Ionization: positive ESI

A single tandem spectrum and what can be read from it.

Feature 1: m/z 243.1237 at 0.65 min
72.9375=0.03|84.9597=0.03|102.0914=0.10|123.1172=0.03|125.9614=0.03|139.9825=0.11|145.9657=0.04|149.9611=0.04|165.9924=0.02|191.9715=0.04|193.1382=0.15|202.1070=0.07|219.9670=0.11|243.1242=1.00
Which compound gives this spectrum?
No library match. Formula: undetermined. Fragments with one fitting formula: 123.1172 C9H15+, 102.0914 C5H12NO+.
